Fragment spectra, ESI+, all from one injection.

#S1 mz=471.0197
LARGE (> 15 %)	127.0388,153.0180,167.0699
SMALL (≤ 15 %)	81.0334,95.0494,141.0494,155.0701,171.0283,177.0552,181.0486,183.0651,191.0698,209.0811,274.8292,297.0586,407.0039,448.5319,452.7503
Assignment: Ion formula probably C21H11O13+. A better scan would help confirm this. RT 7.7 min.

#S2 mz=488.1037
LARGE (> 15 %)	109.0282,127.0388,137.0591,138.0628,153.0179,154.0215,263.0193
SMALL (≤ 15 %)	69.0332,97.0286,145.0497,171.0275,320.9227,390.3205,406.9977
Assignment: Ion formula probably C19H22NO14+. Confidence 0.68. RT 7.6 min.
Assigned peaks: 69.0332 = C4H5O+ | 97.0286 = C5H5O2+ | 109.0282 = C6H5O2+ | 127.0388 = C6H7O3+ | 137.0591 = C8H9O2+ | 145.0497 = C6H9O4+ | 153.0179 = C7H5O4+ | 263.0193 = C12H7O7+
Candidates for C19H18O14 [M+NH4]+, with the chance of each: O=C(OCC1OC(O)C(O)(OC(=O)c2cc(O)c(O)c(O)c2)C1O)c1cc(O)c(O)c(O)c1: 0.35 | none of these: 0.65

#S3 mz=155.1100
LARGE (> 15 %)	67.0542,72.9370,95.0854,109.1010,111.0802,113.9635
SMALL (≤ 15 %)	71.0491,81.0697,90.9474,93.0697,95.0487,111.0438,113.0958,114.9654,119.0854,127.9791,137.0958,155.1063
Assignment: Formula: undetermined. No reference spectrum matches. RT 7.0 min.

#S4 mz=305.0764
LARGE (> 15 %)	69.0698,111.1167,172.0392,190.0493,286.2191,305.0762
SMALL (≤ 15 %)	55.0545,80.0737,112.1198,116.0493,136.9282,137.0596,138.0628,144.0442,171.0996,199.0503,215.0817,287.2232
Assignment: Ion formula probably C14H13N2O6+. This spectrum alone may not be enough to confirm it. RT 6.5 min.

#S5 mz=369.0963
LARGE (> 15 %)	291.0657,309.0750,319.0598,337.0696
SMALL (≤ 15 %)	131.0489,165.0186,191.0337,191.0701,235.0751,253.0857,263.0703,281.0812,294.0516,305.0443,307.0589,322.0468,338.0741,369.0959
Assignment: Ion C20H17O7+, likely [M+H]+ of C20H16O7; structure open. Confidence 0.75. RT 7.1 min.
Assigned peaks: 131.0489 = C9H7O+ | 191.0337 = C10H7O4+ (loss of C10H10O3) | 191.0701 = C11H11O3+ (loss of C9H6O4) | 263.0703 = C17H11O3+ (loss of C3H6O4) | 281.0812 = C17H13O4+ (loss of C3H4O3) | 291.0657 = C18H11O4+ (loss of C2H6O3) | 309.0750 = C18H13O5+ (loss of C2H4O2) | 319.0598 = C19H11O5+ (loss of CH6O2) | 337.0696 = C19H13O6+ (loss of CH4O) | 369.0959 = precursor

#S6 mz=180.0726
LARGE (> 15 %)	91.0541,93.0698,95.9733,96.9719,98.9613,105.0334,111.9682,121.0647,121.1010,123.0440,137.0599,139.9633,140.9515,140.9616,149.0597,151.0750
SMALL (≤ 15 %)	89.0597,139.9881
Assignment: By mass alone: 89.0597 C4H9O2+. Formula: undetermined. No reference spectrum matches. RT 7.1 min.

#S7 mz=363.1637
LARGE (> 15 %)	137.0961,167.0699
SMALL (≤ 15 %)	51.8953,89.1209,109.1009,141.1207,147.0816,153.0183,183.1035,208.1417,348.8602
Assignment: By mass alone: 137.0961 C9H13O+, 109.1009 C8H13+. Formula: undetermined. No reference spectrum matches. RT 7.2 min.

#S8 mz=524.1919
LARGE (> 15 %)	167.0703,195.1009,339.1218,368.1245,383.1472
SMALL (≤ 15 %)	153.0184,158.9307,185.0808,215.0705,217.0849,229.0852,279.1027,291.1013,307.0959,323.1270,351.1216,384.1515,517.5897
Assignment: Formula candidates: C28H30NO9+, score 0.52. If C28H30NO9+: peaks explained: 383.1472 C22H23O6+, 351.1216 C21H19O5+, 339.1218 C20H19O5+, 323.1270 C20H19O4+, 307.0959 C19H15O4+, 291.1013 C19H15O3+, 279.1027 C18H15O3+, 229.0852 C14H13O3+, 217.0849 C13H13O3+, 215.0705 C13H11O3+, 195.1009 C11H15O3+, 185.0808 C9H13O4+, 167.0703 C9H11O3+, 153.0184 C7H5O4+. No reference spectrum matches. RT 6.6 min.

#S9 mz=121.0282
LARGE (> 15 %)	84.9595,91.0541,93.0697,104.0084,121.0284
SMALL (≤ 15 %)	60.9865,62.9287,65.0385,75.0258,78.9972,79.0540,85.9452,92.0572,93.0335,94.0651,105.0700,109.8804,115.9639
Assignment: Ion formula probably C7H5O2+. Some main peaks are unassigned, so the spectrum may be mixed. RT 6.6 min.

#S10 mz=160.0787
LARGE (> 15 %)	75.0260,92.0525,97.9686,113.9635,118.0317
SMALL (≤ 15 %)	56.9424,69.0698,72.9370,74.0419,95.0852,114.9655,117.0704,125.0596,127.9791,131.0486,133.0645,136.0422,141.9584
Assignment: Neutral losses: C3H6 to 118.0317. By mass alone: 69.0698 C5H9+. Formula: undetermined. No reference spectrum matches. RT 6.2 min.

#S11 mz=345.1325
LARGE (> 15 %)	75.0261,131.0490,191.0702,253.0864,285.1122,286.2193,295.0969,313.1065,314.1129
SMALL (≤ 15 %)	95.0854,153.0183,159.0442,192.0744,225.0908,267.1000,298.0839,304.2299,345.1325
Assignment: Ion formula probably C19H21O6+. Confidence 0.75. RT 5.6 min.
Assigned peaks: 95.0854 = C7H11+ | 131.0490 = C9H7O+ | 153.0183 = C7H5O4+ (loss of C12H16O2) | 159.0442 = C10H7O2+ (loss of C9H14O4) | 191.0702 = C11H11O3+ (loss of C8H10O3) | 225.0908 = C15H13O2+ (loss of C4H8O4) | 253.0864 = C16H13O3+ (loss of C3H8O3) | 267.1000 = C17H15O3+ (loss of C2H6O3) | 285.1122 = C17H17O4+ (loss of C2H4O2) | 295.0969 = C18H15O4+ (loss of CH6O2) | 313.1065 = C18H17O5+ (loss of CH4O) | 345.1325 = precursor

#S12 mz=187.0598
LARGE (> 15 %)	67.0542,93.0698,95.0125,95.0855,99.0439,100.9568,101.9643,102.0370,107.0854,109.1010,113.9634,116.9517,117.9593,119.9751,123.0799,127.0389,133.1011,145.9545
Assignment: Ion C8H11O5+, likely [M+H]+ of C8H10O5; structure open. Some main peaks are unassigned, so the spectrum may be mixed. RT 5.9 min.

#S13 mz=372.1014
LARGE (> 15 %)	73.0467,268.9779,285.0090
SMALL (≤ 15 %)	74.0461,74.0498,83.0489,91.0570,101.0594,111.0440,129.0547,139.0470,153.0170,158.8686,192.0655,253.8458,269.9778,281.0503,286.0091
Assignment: Likely siloxane background ion. Confidence 0.95. RT 7.1 min.

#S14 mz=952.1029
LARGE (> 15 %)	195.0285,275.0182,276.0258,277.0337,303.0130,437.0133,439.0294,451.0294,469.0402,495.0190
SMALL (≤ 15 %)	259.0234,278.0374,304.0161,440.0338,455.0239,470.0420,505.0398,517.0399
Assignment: [M+NH4]+ of C41H26O26; a weak lead is O=C1OCC2OC(=O)c3cc(O)c(O)c(O)c3-c3c(O)c(O)c(O)c4c3C(=O)OC(C2OC(=O)c2cc(O)c(O)c(O)c2-c2cc1c(O)c(O)c2O)C1OC(=O)c2c-4c(O)c(O)c(O)c2C1O or something close to it. Class: Tannins. Confidence 0.52. RT 6.2 min.
Assigned peaks: 195.0285 = C9H7O5+ | 259.0234 = C13H7O6+ | 275.0182 = C13H7O7+ | 276.0258 = C13H8O7+• | 277.0337 = C13H9O7+ | 439.0294 = C21H11O11+ | 455.0239 = C21H11O12+ | 469.0402 = C22H13O12+ | 505.0398 = C25H13O12+
Candidates for C41H26O26 [M+NH4]+, with the chance of each: Castalagin, O=C1OCC2OC(=O)c3cc(O)c(O)c(O)c3-c3c(O)c(O)c(O)c4c3C(=O)OC(C2OC(=O)c2cc(O)c(O)c(O)c2-c2c1cc(O)c(O)c2O)C1OC(=O)c2c-4c(O)c(O)c(O)c2C1O: 0.18 | O=C1OC2C(COC(=O)c3cc(O)c(O)c(O)c3-c3cc1c(O)c(O)c3O)OC(=O)c1cc(O)c(O)c(O)c1-c1c(O)c(O)c(O)c3c1C(=O)OC2C1OC(=O)c2c-3c(O)c(O)c(O)c2C1O: 0.04 | O=C1OCC2OC(=O)c3cc(O)c(O)c(O)c3-c3c(O)c(O)c(O)c4c3C(=O)OC(C2OC(=O)c2cc(O)c(O)c(O)c2-c2cc1c(O)c(O)c2O)C1OC(=O)c2c-4c(O)c(O)c(O)c2C1O: 0.03 | none of these: 0.75

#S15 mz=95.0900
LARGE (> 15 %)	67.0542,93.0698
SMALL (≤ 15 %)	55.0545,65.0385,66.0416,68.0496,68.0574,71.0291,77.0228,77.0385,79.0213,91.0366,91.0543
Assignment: Formula: undetermined. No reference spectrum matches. RT 6.4 min.

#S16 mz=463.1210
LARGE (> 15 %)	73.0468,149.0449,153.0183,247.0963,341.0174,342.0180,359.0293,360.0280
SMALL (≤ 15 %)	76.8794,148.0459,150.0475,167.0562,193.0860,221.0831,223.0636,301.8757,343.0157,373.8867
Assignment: Ion formula probably C22H23O11+. This ion alone may not settle the call. Some main peaks are unassigned, so the spectrum may be mixed. RT 6.6 min.

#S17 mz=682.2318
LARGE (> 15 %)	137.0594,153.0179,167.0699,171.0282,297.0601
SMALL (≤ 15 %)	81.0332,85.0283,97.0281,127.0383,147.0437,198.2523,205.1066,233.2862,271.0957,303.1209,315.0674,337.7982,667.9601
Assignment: Formula candidates: C31H40NO16+, score 0.59. If C31H40NO16+: fragment formulas: 303.1209 C17H19O5+, 297.0601 C13H13O8+, 171.0282 C7H7O5+, 167.0699 C9H11O3+, 153.0179 C7H5O4+, 137.0594 C8H9O2+. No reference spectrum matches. RT 7.7 min.

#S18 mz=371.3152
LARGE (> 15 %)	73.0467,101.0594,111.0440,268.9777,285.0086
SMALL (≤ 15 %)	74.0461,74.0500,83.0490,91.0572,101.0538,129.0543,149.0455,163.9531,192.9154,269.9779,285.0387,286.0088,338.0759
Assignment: Likely siloxane background ion. Confidence 0.95. RT 7.5 min.

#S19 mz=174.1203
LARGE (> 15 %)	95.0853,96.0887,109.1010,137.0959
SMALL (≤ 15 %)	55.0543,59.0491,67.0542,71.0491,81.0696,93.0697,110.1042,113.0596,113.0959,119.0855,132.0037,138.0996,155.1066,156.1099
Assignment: Ion C9H17O3+, likely [M+H]+ of C9H16O3; structure open. What was isolated is the M+1 isotope of that ion. Confidence 0.88. RT 5.8 min.

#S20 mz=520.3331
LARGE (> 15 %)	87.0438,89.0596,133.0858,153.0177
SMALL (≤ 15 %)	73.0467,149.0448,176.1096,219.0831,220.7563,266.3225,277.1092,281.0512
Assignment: [M+NH4]+ of C22H46O12; best candidate, uncertain: undecaethylene glycol, OCCOCCOCCOCCOCCOCCOCCOCCOCCOCCOCCO. Class: Organooxygen compounds. Confidence 0.55. RT 7.6 min.
Assigned peaks: 87.0438 = C4H7O2+ | 89.0596 = C4H9O2+ | 133.0858 = C6H13O3+ | 149.0448 = C5H9O5+ | 153.0177 = C7H5O4+
Candidates for C22H46O12 [M+NH4]+, with the chance of each: undecaethylene glycol, OCCOCCOCCOCCOCCOCCOCCOCCOCCOCCOCCO: 0.55 | none of these: 0.45

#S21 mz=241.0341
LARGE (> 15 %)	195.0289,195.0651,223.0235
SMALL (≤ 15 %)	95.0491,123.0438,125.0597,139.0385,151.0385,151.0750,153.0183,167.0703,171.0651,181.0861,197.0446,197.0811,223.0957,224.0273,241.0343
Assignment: Ion C10H9O7+, likely [M+H]+ of C10H8O7; structure open. Confidence 0.83. RT 7.2 min.
Assigned peaks: 95.0491 = C6H7O+ (loss of C4H2O6) | 123.0438 = C7H7O2+ (loss of C3H2O5) | 125.0597 = C7H9O2+ (loss of C3O5) | 139.0385 = C7H7O3+ (loss of C3H2O4) | 151.0385 = C8H7O3+ (loss of C2H2O4) | 153.0183 = C7H5O4+ (loss of C3H4O3) | 195.0289 = C9H7O5+ (loss of CH2O2) | 197.0446 = C9H9O5+ (loss of CO2) | 223.0235 = C10H7O6+ (loss of H2O) | 241.0343 = precursor

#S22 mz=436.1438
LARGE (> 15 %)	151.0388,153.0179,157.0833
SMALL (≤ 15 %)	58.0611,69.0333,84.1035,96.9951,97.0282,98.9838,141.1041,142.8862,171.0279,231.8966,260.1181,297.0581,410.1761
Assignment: Ion formula probably C17H26NO12+. Confidence 0.81. RT 7.2 min.
Assigned peaks: 69.0333 = C4H5O+ | 97.0282 = C5H5O2+ | 151.0388 = C8H7O3+ | 153.0179 = C7H5O4+ | 171.0279 = C7H7O5+

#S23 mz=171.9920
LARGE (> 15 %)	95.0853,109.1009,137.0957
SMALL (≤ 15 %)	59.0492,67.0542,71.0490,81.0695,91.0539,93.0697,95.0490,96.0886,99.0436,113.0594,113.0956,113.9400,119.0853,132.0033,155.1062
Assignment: Likely inorganic or metal-containing ion. A better scan would help confirm this. Confidence 0.77. RT 6.3 min.

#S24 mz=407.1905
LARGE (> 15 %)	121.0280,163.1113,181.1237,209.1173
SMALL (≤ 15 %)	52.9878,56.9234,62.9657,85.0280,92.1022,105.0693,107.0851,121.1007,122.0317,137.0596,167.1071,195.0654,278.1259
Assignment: By mass alone: 167.1071 C10H15O2+, 121.1007 C9H13+, 107.0851 C8H11+. Formula: undetermined. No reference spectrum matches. RT 6.9 min.

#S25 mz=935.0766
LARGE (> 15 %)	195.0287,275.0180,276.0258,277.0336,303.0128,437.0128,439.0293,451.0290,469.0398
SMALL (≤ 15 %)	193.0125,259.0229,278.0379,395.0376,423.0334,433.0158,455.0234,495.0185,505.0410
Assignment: [M+H]+ of C41H26O26; a weak lead is Castalagin, O=C1OCC2OC(=O)c3cc(O)c(O)c(O)c3-c3c(O)c(O)c(O)c4c3C(=O)OC(C2OC(=O)c2cc(O)c(O)c(O)c2-c2c1cc(O)c(O)c2O)C1OC(=O)c2c-4c(O)c(O)c(O)c2C1O or something close to it. Class: Tannins. Confidence 0.52. RT 6.1 min.
Assigned peaks: 193.0125 = C9H5O5+ | 195.0287 = C9H7O5+ | 259.0229 = C13H7O6+ | 275.0180 = C13H7O7+ | 276.0258 = C13H8O7+• | 277.0336 = C13H9O7+ | 395.0376 = C20H11O9+ | 423.0334 = C21H11O10+ | 439.0293 = C21H11O11+ | 455.0234 = C21H11O12+ | 469.0398 = C22H13O12+ | 505.0410 = C25H13O12+
Candidates for C41H26O26 [M+H]+, with the chance of each: Castalagin, O=C1OCC2OC(=O)c3cc(O)c(O)c(O)c3-c3c(O)c(O)c(O)c4c3C(=O)OC(C2OC(=O)c2cc(O)c(O)c(O)c2-c2c1cc(O)c(O)c2O)C1OC(=O)c2c-4c(O)c(O)c(O)c2C1O: 0.38 | O=C1OCC2OC(=O)c3cc(O)c(O)c(O)c3-c3c(O)c(O)c(O)c4c3C(=O)OC(C2OC(=O)c2cc(O)c(O)c(O)c2-c2cc1c(O)c(O)c2O)C1OC(=O)c2c-4c(O)c(O)c(O)c2C1O: 0.06 | O=C1OC2C(COC(=O)c3cc(O)c(O)c(O)c3-c3cc1c(O)c(O)c3O)OC(=O)c1cc(O)c(O)c(O)c1-c1c(O)c(O)c(O)c3c1C(=O)OC2C1OC(=O)c2c-3c(O)c(O)c(O)c2C1O: 0.04 | none of these: 0.52

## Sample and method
Organisms in the study include: Bacteria, Fungi
Instrument: Q Exactive Plus
Study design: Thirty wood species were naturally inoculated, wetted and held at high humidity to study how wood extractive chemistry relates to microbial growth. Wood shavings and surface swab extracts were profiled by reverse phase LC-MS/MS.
Sample metadata: method: reverse phase LC-MS/MS, Q Exactive Plus; extract: 50% methanol soak; material: wood shavings extract
Title: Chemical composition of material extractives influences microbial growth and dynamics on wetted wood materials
